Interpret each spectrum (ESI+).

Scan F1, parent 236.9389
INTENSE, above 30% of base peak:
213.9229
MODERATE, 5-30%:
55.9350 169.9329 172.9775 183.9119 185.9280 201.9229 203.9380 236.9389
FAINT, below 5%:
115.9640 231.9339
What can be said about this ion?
Reads as inorganic or metal-containing ion. Estimated probability 0.80. Retention 17.7 min.

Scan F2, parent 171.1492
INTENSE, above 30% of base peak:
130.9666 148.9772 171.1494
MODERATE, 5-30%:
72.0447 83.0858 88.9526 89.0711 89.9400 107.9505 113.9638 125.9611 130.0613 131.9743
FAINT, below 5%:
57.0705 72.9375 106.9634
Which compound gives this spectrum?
Ion formula probably C9H19N2O+. Much of the strong signal is not assigned to this ion. Retention 17.6 min.

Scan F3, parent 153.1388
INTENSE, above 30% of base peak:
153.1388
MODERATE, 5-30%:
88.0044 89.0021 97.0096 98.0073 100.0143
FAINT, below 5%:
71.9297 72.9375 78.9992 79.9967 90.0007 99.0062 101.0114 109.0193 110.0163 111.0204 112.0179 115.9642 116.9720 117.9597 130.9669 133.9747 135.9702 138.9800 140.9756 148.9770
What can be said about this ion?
Ion formula probably C9H17N2+. Another ion of the same compound would help confirm this. Retention 17.7 min.

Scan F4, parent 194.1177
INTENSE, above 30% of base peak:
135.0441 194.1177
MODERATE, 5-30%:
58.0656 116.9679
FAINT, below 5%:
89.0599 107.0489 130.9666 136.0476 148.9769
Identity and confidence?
Tentatively (4-carboxyphenyl)methyl-trimethylazanium, C[N+](C)(C)Cc1ccc(C(=O)O)cc1 (C11H16NO2, [M]+). Estimated probability 0.56. Retention 17.7 min.
Annotated peaks: m/z 58.0656 C3H8N+ | m/z 107.0489 C7H7O+ (C4H9NO lost) | m/z 135.0441 C8H7O2+ (C3H9N lost) | m/z 194.1177 C11H16NO2+ (precursor)
Chance of each structure for C11H16NO2 [M]+: (4-carboxyphenyl)methyl-trimethylazanium, C[N+](C)(C)Cc1ccc(C(=O)O)cc1 56% | (3-carboxyphenyl)methyl-trimethylazanium, C[N+](C)(C)Cc1cccc(C(=O)O)c1 6% | other 38%

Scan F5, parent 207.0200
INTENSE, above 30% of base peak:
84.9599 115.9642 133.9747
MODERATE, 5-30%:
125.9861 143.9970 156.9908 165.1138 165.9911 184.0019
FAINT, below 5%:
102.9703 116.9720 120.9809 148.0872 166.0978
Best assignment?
Reads as inorganic or metal-containing ion. Estimated probability 0.80. Retention 17.7 min.

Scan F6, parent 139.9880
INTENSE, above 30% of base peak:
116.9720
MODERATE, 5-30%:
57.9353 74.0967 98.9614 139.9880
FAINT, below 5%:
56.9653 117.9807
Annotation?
Reads as inorganic or metal-containing ion. Estimated probability 0.80. Retention 17.6 min.

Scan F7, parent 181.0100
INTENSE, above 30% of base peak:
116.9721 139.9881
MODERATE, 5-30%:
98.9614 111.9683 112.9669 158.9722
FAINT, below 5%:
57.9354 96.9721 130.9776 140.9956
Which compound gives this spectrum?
Reads as inorganic or metal-containing ion. Estimated probability 0.80. Retention 17.5 min.

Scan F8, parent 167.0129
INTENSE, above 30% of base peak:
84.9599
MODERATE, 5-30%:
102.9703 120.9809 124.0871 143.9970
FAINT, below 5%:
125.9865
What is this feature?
Reads as inorganic or metal-containing ion. Estimated probability 0.80. Retention 17.6 min.

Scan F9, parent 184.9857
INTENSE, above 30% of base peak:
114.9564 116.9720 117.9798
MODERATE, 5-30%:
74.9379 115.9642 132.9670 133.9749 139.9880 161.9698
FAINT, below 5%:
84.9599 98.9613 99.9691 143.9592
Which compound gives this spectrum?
Reads as inorganic or metal-containing ion. Estimated probability 0.80. Retention 17.8 min.

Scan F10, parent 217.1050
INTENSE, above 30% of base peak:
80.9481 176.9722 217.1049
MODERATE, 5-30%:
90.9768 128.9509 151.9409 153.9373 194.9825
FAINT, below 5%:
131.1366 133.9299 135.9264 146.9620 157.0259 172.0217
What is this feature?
Reads as inorganic or metal-containing ion. Estimated probability 0.80. Retention 17.6 min.

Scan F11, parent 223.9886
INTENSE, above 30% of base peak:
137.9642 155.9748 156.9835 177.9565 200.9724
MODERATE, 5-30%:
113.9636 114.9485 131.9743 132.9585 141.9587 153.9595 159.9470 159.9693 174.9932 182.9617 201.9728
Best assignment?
Reads as inorganic or metal-containing ion. Estimated probability 0.80. Retention 17.6 min.

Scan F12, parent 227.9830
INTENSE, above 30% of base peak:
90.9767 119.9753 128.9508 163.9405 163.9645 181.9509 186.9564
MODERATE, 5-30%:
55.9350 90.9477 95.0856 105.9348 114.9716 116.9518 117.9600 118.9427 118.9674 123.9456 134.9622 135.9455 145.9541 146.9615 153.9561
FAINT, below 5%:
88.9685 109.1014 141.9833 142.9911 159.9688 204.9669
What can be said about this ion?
Reads as inorganic or metal-containing ion. Estimated probability 0.80. Retention 17.7 min.

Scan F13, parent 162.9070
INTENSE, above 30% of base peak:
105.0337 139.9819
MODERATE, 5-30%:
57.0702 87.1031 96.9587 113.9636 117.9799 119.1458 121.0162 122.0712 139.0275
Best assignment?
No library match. No confident formula. Retention 17.5 min.

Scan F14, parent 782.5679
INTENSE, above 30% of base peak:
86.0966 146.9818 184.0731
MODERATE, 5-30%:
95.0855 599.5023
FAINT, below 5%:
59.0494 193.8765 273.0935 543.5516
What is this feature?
Ion C42H82NNaO8P+, likely [M+Na]+ of C42H82NO8P; structure open. Likely class: Glycerophospholipids. Estimated probability 0.72. Retention 17.7 min.
Annotated peaks: m/z 86.0966 C5H12N+ | m/z 95.0855 C7H11+ | m/z 146.9818 C2H5NaO4P+ | m/z 543.5516 C38H71O+

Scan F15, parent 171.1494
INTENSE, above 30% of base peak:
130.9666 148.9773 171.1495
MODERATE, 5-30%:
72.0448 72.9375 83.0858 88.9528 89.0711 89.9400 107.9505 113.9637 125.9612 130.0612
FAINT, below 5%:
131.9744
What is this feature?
Ion formula probably C9H19N2O+. Much of the strong signal is not assigned to this ion. Retention 17.8 min.

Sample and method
MS platform: Q-Exactive plus
Dose: 0.1 relative concentration
Run type: standard
Method: MS1 resolution 35K, TOP4
Material: NIST standard mixture
Study: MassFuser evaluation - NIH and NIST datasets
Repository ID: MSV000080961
